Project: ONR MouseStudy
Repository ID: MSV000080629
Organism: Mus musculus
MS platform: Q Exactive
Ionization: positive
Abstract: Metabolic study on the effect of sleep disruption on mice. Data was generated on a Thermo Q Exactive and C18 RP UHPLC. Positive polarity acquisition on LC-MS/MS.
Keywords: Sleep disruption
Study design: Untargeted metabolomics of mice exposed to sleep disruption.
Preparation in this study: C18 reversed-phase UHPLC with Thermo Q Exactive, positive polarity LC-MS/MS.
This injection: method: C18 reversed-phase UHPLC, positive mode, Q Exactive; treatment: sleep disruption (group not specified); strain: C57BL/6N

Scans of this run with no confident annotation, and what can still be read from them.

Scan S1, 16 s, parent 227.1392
84.0809	100% (C5H10N+)
85.0842	6%
90.9767	32%
112.0505	2%
137.1073	9% (C8H13N2+ loss of C3H6O3)
158.9641	2%
227.1390	43% (precursor)
Identity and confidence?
C11H19N2O3+; most likely C11H18N2O3 as [M+H]+. No structure assigned. A better scan would help confirm this.

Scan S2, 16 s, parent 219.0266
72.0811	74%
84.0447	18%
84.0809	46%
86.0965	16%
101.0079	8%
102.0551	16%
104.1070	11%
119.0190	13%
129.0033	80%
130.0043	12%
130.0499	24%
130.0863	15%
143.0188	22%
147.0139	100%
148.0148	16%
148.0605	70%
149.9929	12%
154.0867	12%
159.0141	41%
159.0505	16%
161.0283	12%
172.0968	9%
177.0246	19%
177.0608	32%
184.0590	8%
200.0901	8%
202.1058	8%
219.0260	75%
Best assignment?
By mass alone: 130.0499 C5H8NO3+, 102.0551 C4H8NO2+, 84.0447 C4H6NO+. Formula: undetermined. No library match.

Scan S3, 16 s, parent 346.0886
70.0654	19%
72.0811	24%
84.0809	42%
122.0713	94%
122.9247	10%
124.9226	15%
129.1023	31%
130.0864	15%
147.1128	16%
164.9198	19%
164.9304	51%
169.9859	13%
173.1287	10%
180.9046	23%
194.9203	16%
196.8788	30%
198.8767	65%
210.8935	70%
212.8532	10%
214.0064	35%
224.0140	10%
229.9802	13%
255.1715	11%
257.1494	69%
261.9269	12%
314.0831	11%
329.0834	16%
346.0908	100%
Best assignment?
By mass alone: 130.0864 C6H12NO2+, 129.1023 C6H13N2O+, 84.0809 C5H10N+, 72.0811 C4H10N+, 70.0654 C4H8N+. Formula: undetermined. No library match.

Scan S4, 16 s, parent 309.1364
81.0336	8% (C5H5O+)
84.0809	25% (C5H10N+)
122.0713	43% (C6H8N3+ (piece *Cc1cnc(C)nc1N))
128.0706	13% (C6H10NO2+)
130.0498	4%
130.0863	14% (C6H12NO2+)
148.0605	4%
158.9219	4%
160.0605	4%
170.0634	64% (C8H12NOS+)
171.0669	6%
180.9046	4%
188.0740	100% (C8H14NO2S+)
189.0770	9%
194.9194	4%
196.8788	10%
225.1234	9%
226.0143	10%
226.0711	9%
242.1019	4%
251.1154	4%
272.1123	4%
273.1445	6%
274.0350	9%
274.0921	6%
290.1221	7%
292.1024	13%
292.1380	4%
What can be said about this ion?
Likely Cc1ncc(C[n+]2c(CCO)sc(CCO)c2C)c(N)n1 (C14H21N4O2S, [M]+).
Ranked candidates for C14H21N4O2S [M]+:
- Cc1ncc(C[n+]2c(CCO)sc(CCO)c2C)c(N)n1: 71%
- none of these: 29%

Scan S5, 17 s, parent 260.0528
70.0654	8% (C4H8N+)
72.0811	6% (C4H10N+)
81.0335	2% (C5H5O+)
84.0447	3% (C4H6NO+)
84.0809	19% (C5H10N+)
86.0599	2% (C4H8NO+)
86.0966	11% (C5H12N+)
100.0758	4% (C5H10NO+)
114.0662	13%
116.0705	2%
122.9245	7%
124.9224	3%
128.0710	3% (C6H10NO2+)
129.1023	4%
130.0500	3% (C5H8NO3+)
130.0864	10% (C6H12NO2+)
132.0655	2% (C5H10NO3+)
136.0480	4%
140.0818	3%
144.1019	6%
147.1130	4%
168.0633	3%
169.0974	3%
171.1490	3%
191.0765	2%
224.0914	2%
242.1024	2%
260.0527	100% (precursor)
Best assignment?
C8H15KNO6+; most likely C8H15NO6 as [M+K]+. No structure assigned. This ion alone may not settle the call.

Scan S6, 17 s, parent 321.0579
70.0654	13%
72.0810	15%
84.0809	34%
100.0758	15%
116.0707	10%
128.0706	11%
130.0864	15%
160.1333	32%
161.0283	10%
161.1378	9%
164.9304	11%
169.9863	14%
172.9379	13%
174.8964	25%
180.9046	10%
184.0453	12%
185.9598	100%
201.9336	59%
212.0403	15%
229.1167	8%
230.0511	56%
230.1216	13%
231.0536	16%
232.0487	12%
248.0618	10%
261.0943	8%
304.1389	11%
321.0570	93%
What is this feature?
By mass alone: 130.0864 C6H12NO2+, 116.0707 C5H10NO2+, 100.0758 C5H10NO+, 84.0809 C5H10N+, 72.0810 C4H10N+, 70.0654 C4H8N+. Formula: undetermined. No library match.

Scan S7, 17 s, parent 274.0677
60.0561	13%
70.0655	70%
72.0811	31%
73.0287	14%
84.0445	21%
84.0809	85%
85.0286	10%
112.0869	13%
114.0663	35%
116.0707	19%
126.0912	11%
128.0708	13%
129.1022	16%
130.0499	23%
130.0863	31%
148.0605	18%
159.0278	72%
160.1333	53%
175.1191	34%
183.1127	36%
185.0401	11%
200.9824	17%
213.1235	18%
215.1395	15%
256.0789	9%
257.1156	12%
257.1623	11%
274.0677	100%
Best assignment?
By mass alone: 130.0863 C6H12NO2+, 130.0499 C5H8NO3+, 128.0708 C6H10NO2+, 116.0707 C5H10NO2+, 112.0869 C5H10N3+, 85.0286 C4H5O2+, 84.0809 C5H10N+, 84.0445 C4H6NO+, 73.0287 C3H5O2+, 72.0811 C4H10N+, 70.0655 C4H8N+. Formula: undetermined. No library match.

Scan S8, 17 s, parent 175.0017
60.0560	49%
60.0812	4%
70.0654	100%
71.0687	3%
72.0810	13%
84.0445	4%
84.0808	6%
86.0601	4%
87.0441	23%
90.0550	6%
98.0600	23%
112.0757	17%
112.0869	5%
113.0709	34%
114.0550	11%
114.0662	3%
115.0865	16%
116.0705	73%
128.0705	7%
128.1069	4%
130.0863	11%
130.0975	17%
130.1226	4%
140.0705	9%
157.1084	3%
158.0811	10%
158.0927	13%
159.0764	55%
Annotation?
Formula: undetermined. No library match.
